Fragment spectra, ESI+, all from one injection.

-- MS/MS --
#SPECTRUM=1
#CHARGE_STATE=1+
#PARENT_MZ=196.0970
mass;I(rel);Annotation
121.0286;1.00;C7H5O2+ (C3H9NO lost)
150.0076;0.27;
196.0971;0.25;C10H14NO3+ (precursor)
150.0916;0.23;C9H12NO+ (CH2O2 lost)
110.0602;0.17;C6H8NO+ (C4H6O2 lost)
87.0443;0.13;C4H7O2+
168.0183;0.10;
153.0547;0.09;C8H9O3+ (C2H5N lost)
98.0602;0.09;C5H8NO+ (C5H6O2 lost)
56.9653;0.08;
137.0598;0.06;C8H9O2+ (C2H5NO lost)
70.0656;0.06;C4H8N+
133.0763;0.06;
95.0493;0.06;C6H7O+
178.0860;0.06;C10H12NO2+ (H2O lost)
172.9543;0.05;
140.0350;0.05;C6H6NO3+ (C4H8 lost)
93.0701;0.05;C7H9+
122.0318;0.05;
135.1169;0.04;
151.0506;0.04;
111.0442;0.04;C6H7O2+ (C4H7NO lost)
113.9638;0.04;
168.1025;0.04;
177.0538;0.04;
151.0755;0.04;
82.0654;0.04;
150.0663;0.04;
Interpretation: Likely formula C10H13NO3 ([M+H]+, ion C10H14NO3+). tR 1.2 min.

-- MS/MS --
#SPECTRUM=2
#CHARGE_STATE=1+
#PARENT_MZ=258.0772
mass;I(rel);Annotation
258.0769;1.00;C9H17NNaO4S+ (precursor)
211.1811;0.13;
194.0188;0.09;
152.0324;0.09;C5H7NNaO3+
112.0759;0.08;C6H10NO+
128.0163;0.07;C5H6NOS+
62.9822;0.06;
210.0440;0.06;
239.1472;0.04;
125.0711;0.04;
84.0811;0.04;C5H10N+
81.0701;0.04;C6H9+
170.0607;0.04;C6H13NNaOS+ (C3H4O3 lost)
105.0335;0.04;C7H5O+
130.0499;0.03;C5H8NO3+
254.0351;0.03;
211.1024;0.02;
126.0915;0.02;C7H12NO+
216.0668;0.02;C7H15NNaO3S+ (C2H2O lost)
212.1837;0.02;
213.0438;0.02;
125.9357;0.02;
95.0853;0.02;C7H11+
119.0854;0.02;C9H11+
166.0246;0.02;
132.0444;0.02;C8H6NO+
199.0407;0.02;C7H12NaO3S+ (C2H5NO lost)
81.0337;0.02;C5H5O+
Interpretation: Likely formula C9H17NO4S ([M+Na]+, ion C9H17NNaO4S+). Likely class: Carboxylic acids and derivatives. Another ion of the same compound would help confirm this. tR 1.3 min.

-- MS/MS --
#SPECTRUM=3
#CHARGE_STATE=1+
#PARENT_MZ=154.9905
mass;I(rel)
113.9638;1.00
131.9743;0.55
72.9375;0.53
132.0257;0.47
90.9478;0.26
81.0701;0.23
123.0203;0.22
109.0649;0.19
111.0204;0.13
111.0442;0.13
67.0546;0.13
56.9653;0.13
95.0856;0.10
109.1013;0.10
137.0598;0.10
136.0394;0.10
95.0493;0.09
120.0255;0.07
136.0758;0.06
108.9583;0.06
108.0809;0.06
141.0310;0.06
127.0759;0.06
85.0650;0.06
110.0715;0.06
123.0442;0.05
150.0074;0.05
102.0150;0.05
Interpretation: Reads as iron adduct ion (FeC4H7N2O+). This scan alone may not settle the call. tR 1.2 min.

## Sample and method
Species: Homo sapiens
MS platform: Q Exactive
Preparation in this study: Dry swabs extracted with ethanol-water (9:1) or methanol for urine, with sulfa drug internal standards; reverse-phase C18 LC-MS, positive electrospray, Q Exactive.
Material: urine
Method: C18 positive ESI, Q Exactive
Clinical group: healthy
Extract: methanol
Dataset: Amerindians UrbanizationGradient
Tags: feces, urine, skin, urban
Repository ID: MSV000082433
